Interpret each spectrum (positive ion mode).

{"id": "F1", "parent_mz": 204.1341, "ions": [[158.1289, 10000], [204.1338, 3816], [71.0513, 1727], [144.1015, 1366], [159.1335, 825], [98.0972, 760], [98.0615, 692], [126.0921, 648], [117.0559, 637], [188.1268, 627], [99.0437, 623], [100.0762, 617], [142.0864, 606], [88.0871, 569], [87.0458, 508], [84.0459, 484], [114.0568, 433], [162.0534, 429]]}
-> Ion formula probably C8H18N3O3+. Elutes at 0.4 min.
Peaks:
  204.1338 = C8H18N3O3+ precursor
  158.1289 = C7H16N3O+ (loss of CH2O2)
  142.0864 = C7H12NO2+ (loss of CH6N2O)
  126.0921 = C7H12NO+ (loss of CH6N2O2)
  117.0559 = C5H9O3+ (loss of C3H9N3)
  100.0762 = C5H10NO+
  99.0437 = C5H7O2+
  98.0972 = C6H12N+
  98.0615 = C5H8NO+
  88.0871 = C3H10N3+
  84.0459 = C4H6NO+

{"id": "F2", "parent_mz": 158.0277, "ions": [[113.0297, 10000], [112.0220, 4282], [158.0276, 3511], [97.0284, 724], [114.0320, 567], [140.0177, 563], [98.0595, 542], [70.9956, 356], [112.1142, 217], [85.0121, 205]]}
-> [M+H]+ of C6H7NO2S, probably Cc1ncsc1CC(=O)O. Elutes at 0.6 min.
Peaks:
  158.0276 = C6H8NO2S+ precursor
  140.0177 = C6H6NOS+ (loss of H2O)
  112.0220 = C5H6NS+ (loss of CH2O2)
  98.0595 = C5H8NO+ (loss of COS)
  97.0284 = C5H5O2+ (loss of CH3NS)
Structure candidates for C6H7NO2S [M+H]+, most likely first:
  Cc1ncsc1CC(=O)O 0.74
  not listed 0.26

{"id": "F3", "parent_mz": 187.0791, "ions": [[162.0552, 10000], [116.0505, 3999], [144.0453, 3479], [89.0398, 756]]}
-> No confident match or formula. Elutes at 1.6 min.

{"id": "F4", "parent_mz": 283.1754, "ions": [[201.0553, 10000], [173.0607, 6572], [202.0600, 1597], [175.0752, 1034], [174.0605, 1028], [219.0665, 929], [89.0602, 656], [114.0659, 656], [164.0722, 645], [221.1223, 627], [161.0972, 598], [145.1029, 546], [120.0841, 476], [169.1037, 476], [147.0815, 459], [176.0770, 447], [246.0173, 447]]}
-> Low-mass fragments fit 114.0659 C4H8N3O+, 89.0602 C4H9O2+. Elutes at 2.4 min.

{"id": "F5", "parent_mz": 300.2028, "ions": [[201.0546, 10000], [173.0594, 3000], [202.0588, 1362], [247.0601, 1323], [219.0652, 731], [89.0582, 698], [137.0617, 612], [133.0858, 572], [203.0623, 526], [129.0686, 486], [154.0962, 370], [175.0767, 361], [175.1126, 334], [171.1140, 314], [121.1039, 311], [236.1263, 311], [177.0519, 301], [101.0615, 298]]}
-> Ion formula probably C12H30NO7+. The call may need more than this one scan. Much of the strong signal is not assigned to this ion. Elutes at 2.5 min.

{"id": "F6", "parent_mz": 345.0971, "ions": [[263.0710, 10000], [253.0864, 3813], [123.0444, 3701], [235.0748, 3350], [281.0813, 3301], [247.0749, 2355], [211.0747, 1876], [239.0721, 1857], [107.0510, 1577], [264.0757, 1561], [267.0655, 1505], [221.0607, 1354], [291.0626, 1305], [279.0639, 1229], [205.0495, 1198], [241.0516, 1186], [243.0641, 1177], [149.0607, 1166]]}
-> C18H17O7+; most likely C18H16O7 as [M+H]+. No structure assigned. Elutes at 2.9 min.
Peaks:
  281.0813 = C17H13O4+ (loss of CH2O2 + H2O)
  267.0655 = C16H11O4+ (loss of C2H6O3)
  263.0710 = C17H11O3+ (loss of CH6O4)
  253.0864 = C16H13O3+ (loss of C2H4O4)
  247.0749 = C17H11O2+ (loss of CH6O5)
  241.0516 = C14H9O4+
  239.0721 = C15H11O3+
  221.0607 = C15H9O2+
  205.0495 = C11H9O4+
  149.0607 = C9H9O2+
  123.0444 = C7H7O2+

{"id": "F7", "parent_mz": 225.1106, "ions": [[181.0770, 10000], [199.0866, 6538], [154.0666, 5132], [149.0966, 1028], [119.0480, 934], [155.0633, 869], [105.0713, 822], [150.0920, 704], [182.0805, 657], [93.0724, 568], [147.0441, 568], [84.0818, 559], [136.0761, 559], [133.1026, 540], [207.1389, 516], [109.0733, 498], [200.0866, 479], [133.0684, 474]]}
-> Ion formula probably C10H18NaO4+. The call may need more than this one scan. Much of the strong signal is not assigned to this ion. Elutes at 3.0 min.

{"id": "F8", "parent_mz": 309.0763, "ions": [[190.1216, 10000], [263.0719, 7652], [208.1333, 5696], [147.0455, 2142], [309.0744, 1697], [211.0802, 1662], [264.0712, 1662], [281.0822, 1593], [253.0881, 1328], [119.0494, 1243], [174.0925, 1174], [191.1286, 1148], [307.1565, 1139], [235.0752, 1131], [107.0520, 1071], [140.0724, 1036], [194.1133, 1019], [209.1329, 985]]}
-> Ion formula probably C18H13O5+. Elutes at 3.0 min.

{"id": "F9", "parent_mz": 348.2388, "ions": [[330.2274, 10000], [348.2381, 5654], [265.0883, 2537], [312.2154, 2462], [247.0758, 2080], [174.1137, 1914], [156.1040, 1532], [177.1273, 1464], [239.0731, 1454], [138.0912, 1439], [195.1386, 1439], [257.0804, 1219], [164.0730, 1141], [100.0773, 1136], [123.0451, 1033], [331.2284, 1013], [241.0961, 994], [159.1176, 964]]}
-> Ion formula probably C17H34NO6+. Elutes at 3.1 min.
Peaks:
  348.2381 = C17H34NO6+ precursor
  330.2274 = C17H32NO5+ (loss of H2O)
  177.1273 = C12H17O+
  174.1137 = C8H16NO3+
  159.1176 = C12H15+
  138.0912 = C8H12NO+
  123.0451 = C7H7O2+
  100.0773 = C5H10NO+

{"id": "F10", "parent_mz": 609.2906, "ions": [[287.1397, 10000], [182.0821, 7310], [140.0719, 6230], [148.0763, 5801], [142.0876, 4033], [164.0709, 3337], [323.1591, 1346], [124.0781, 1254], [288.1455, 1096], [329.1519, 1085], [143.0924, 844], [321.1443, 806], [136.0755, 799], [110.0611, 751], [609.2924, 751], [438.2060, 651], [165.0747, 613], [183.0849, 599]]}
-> Low-mass fragments fit 142.0876 C7H12NO2+, 140.0719 C7H10NO2+, 110.0611 C6H8NO+. Elutes at 3.2 min.

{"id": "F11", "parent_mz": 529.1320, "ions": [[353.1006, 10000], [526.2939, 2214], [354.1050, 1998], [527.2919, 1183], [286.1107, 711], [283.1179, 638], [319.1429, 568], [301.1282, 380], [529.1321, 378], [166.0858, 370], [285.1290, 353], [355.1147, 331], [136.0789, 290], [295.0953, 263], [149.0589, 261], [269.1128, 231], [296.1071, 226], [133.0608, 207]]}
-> C24H26NaO12+; most likely C24H26O12 as [M+Na]+. No structure assigned. Elutes at 3.3 min.
Peaks:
  529.1321 = C24H26NaO12+ precursor
  353.1006 = C18H18NaO6+

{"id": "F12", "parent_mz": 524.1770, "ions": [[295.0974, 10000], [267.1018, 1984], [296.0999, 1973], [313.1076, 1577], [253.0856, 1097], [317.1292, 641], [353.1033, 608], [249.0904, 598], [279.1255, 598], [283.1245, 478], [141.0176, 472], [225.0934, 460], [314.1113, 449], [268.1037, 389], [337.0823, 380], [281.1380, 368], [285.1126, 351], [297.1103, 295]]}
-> C24H30NO12+; most likely C24H26O12 as [M+NH4]+. No structure assigned. Elutes at 3.3 min.
Peaks:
  313.1076 = C18H17O5+
  295.0974 = C18H15O4+
  279.1255 = C15H19O5+
  267.1018 = C17H15O3+
  253.0856 = C16H13O3+
  225.0934 = C15H13O2+

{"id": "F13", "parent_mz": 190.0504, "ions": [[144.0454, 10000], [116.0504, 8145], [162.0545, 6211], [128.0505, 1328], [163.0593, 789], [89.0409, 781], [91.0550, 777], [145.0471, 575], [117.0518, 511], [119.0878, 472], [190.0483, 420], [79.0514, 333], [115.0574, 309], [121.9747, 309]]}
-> [M+H]+ of C10H7NO3; best candidate, uncertain: Kynurenic acid, O=C(O)c1cc(=O)c2ccccc2[nH]1. The call may need more than this one scan. Elutes at 3.4 min.
Peaks:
  144.0454 = C9H6NO+ (loss of CH2O2)
  128.0505 = C9H6N+ (loss of CH2O3)
  116.0504 = C8H6N+ (loss of C2H2O3)
  91.0550 = C7H7+ (loss of C3HNO3)
Structure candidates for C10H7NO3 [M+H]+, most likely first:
  Kynurenic acid, O=C(O)c1cc(=O)c2ccccc2[nH]1 0.52
  not listed 0.48

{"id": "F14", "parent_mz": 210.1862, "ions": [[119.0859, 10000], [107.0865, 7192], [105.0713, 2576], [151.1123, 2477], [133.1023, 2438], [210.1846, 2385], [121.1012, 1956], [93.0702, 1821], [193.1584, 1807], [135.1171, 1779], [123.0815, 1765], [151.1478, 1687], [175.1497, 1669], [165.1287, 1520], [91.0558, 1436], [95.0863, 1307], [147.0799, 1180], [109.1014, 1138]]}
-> Composition C13H24NO+; not identified further. Elutes at 3.5 min.
Peaks:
  210.1846 = C13H24NO+ precursor
  193.1584 = C13H21O+ (loss of NH3)
  175.1497 = C13H19+ (loss of H2O + NH3)
  165.1287 = C11H17O+ (loss of C2H7N)
  151.1478 = C11H19+ (loss of C2H5NO)
  151.1123 = C10H15O+ (loss of C3H9N)
  135.1171 = C10H15+ (loss of C3H9NO)
  133.1023 = C10H13+ (loss of C3H11NO)
  123.0815 = C8H11O+ (loss of C5H13N)
  121.1012 = C9H13+ (loss of C4H11NO)
  109.1014 = C8H13+
  107.0865 = C8H11+
  105.0713 = C8H9+
  95.0863 = C7H11+
  93.0702 = C7H9+
  91.0558 = C7H7+

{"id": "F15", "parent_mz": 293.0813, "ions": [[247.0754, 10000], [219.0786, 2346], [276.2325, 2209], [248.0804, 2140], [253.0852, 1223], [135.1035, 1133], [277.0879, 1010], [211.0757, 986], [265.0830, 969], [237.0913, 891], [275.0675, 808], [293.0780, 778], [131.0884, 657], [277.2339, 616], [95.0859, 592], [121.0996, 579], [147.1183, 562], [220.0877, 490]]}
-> Composition C18H13O4+; not identified further. Another ion of the same compound would help confirm this. Elutes at 3.5 min.

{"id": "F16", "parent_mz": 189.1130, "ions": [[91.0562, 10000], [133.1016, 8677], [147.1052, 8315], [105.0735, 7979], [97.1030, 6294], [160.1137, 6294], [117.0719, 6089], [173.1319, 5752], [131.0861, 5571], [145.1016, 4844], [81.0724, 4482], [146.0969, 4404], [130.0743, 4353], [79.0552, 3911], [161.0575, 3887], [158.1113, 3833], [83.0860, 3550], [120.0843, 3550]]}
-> C9H17O4+; most likely C9H16O4 as [M+H]+. No structure assigned. Much of the strong signal is not assigned to this ion. Elutes at 3.6 min.

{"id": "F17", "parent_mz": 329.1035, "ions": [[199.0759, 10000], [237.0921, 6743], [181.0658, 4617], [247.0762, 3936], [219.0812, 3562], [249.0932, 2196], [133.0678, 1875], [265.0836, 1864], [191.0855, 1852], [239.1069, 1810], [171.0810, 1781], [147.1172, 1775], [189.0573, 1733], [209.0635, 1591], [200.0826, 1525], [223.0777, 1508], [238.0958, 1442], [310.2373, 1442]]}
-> C18H17O6+; most likely C18H16O6 as [M+H]+. No structure assigned. Elutes at 3.7 min.
Peaks:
  249.0932 = C17H13O2+ (loss of CH4O4)
  247.0762 = C17H11O2+ (loss of CH6O4)
  239.1069 = C16H15O2+ (loss of C2H2O4)
  237.0921 = C16H13O2+ (loss of C2H4O4)
  223.0777 = C15H11O2+
  219.0812 = C16H11O+
  199.0759 = C13H11O2+
  191.0855 = C15H11+
  181.0658 = C13H9O+
  171.0810 = C12H11O+

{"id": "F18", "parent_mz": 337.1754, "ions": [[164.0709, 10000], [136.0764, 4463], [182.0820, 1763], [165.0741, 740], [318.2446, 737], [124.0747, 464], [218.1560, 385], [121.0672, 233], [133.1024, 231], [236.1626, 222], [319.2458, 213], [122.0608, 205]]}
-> Ion formula probably C17H25N2O5+. Elutes at 3.7 min.
Peaks:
  182.0820 = C9H12NO3+
  164.0709 = C9H10NO2+
  136.0764 = C8H10NO+

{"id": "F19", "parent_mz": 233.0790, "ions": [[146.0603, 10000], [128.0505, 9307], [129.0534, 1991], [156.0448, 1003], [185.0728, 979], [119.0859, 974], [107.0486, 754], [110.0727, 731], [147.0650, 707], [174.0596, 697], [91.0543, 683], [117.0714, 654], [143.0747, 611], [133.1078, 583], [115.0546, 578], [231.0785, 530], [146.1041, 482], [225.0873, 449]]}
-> Low-mass fragments fit 128.0505 C9H6N+, 119.0859 C9H11+, 117.0714 C9H9+, 91.0543 C7H7+. Elutes at 3.8 min.

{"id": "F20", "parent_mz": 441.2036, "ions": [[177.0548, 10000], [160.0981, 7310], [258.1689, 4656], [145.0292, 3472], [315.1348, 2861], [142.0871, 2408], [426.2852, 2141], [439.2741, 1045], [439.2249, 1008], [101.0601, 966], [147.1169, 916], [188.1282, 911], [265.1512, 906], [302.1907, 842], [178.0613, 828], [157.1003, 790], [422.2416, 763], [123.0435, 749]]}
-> Tentatively Diferuloyl putrescine, COc1cc(C=CC(=O)NCCCCNC(=O)C=Cc2ccc(O)c(OC)c2)ccc1O or a related isomer (C24H28N2O6, [M+H]+). Elutes at 4.1 min.
Peaks:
  315.1348 = C17H19N2O4+
  302.1907 = C22H24N+
  188.1282 = C9H18NO3+
  177.0548 = C10H9O3+
  160.0981 = C7H14NO3+
  147.1169 = C11H15+
  145.0292 = C9H5O2+
  142.0871 = C7H12NO2+
  101.0601 = C5H9O2+
Structure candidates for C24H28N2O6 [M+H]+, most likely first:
  Diferuloyl putrescine, COc1cc(C=CC(=O)NCCCCNC(=O)C=Cc2ccc(O)c(OC)c2)ccc1O 0.41
  not listed 0.59

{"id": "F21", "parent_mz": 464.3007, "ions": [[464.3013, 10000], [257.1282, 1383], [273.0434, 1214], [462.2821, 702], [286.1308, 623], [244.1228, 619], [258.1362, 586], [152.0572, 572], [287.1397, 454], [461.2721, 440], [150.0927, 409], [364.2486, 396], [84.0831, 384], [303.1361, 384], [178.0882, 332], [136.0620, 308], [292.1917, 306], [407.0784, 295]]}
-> Low-mass fragments fit 150.0927 C9H12NO+. Elutes at 4.3 min.

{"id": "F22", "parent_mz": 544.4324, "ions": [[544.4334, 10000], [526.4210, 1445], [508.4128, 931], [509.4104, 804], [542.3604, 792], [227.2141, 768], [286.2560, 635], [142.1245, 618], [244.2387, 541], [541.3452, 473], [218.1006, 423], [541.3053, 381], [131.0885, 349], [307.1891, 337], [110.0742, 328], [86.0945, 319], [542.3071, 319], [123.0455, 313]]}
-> Losses from the precursor: H2O to 526.4210, 2 H2O to 508.4128. Low-mass fragments fit 142.1245 C8H16NO+, 123.0455 C7H7O2+. Elutes at 4.3 min.

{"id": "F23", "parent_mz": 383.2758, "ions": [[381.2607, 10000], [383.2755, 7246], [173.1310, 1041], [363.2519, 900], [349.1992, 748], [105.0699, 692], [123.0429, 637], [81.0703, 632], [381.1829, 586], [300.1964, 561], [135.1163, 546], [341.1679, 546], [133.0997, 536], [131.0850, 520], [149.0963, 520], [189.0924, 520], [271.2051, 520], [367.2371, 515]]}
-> Tentative formulas, best first: C17H39N2O7+ 0.19. Low-mass fragments fit 105.0699 C8H9+, 81.0703 C6H9+. Elutes at 4.7 min.

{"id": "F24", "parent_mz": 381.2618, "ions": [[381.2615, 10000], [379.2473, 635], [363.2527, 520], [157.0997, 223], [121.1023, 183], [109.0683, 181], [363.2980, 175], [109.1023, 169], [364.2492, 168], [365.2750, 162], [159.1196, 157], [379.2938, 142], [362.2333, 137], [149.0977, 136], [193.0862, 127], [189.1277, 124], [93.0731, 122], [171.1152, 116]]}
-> Ion formula probably C20H38NaO5+. Elutes at 4.8 min.

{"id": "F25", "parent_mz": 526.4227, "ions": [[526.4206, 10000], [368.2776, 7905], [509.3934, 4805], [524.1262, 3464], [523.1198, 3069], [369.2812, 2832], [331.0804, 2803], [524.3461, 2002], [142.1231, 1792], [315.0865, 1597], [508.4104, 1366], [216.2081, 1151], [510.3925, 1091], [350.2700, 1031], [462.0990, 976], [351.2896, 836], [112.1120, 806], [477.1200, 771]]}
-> Ion formula probably C29H56N3O5+. Elutes at 5.0 min.

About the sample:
Species: Ceratotherium simum simum
MS platform: maXis
Preparation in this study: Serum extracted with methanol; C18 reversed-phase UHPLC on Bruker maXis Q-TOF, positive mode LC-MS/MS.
Extract: methanol
Material: serum
Title: SD Zoo - Rhino serum - 2020
Tags: Rhino, serum metabolome
Repository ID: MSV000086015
